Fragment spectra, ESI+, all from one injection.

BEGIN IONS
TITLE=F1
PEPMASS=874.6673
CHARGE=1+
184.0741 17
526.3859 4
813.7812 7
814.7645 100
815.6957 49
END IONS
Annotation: Ion formula probably C52H93NO7P+. A better scan would help confirm this. Retention 22.9 min.

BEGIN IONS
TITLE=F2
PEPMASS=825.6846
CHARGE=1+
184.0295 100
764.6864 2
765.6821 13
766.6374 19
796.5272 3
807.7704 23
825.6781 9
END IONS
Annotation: Ion formula C48H94N2O6P+; adduct and structure open. A better scan would help confirm this. Retention 22.8 min.

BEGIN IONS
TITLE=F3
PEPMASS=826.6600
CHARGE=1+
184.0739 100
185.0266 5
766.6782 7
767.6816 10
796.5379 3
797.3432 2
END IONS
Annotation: Ion formula probably C48H91NO7P+. The selected precursor is its M+2 isotope peak. Retention 23.1 min.

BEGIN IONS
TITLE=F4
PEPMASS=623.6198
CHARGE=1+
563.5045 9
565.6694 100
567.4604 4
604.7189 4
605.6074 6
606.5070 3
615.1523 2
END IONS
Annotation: Reads as inorganic or metal-containing ion. Retention 22.8 min.

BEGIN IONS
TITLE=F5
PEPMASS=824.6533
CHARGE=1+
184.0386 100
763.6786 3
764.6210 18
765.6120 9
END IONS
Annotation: Tentatively the lipid PC O-40:4 (C48H90NO7P, [M+H]+). Retention 23.0 min.
Annotated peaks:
- 184.0386 C11H6NO2+

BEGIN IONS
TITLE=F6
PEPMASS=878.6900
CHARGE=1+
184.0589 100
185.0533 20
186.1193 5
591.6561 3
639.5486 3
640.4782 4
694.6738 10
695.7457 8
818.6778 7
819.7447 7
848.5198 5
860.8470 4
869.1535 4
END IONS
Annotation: Ion formula probably C52H95NO7P+. The selected precursor is its M+2 isotope peak. Retention 23.1 min.

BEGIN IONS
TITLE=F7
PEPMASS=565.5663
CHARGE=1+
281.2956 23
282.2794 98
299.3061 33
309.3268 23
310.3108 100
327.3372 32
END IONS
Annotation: Likely N-[2-(hexadecanoylamino)ethyl]octadecanamide, CCCCCCCCCCCCCCCCCC(=O)NCCNC(=O)CCCCCCCCCCCCCCC or a close isomer (C36H72N2O2, [M+H]+). Likely class: Fatty Acyls. Retention 22.8 min.
Candidates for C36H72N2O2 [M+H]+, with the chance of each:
- N-[2-(hexadecanoylamino)ethyl]octadecanamide, CCCCCCCCCCCCCCCCCC(=O)NCCNC(=O)CCCCCCCCCCCCCCC, p=0.73
- none of these, p=0.27
Annotated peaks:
- 327.3372 C20H43N2O+
- 310.3108 C20H40NO+
- 309.3268 C20H41N2+
- 299.3061 C18H39N2O+
- 282.2794 C18H36NO+
- 281.2956 C18H37N2+

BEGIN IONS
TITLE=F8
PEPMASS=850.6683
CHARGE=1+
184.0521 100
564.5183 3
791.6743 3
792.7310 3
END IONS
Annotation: Tentatively the lipid PC 42:3 (C50H94NO8P, [M+H-H2O]+). A better scan would help confirm this. Retention 22.9 min.

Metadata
Sample origin: Homo sapiens
Mass spectrometer: LTQ Velos ETD
Preparation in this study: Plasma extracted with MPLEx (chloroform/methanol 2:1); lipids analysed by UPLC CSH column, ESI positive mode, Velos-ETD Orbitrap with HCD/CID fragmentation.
Method: LC-MS/MS lipidomics, positive mode
Material: blood plasma
Dataset: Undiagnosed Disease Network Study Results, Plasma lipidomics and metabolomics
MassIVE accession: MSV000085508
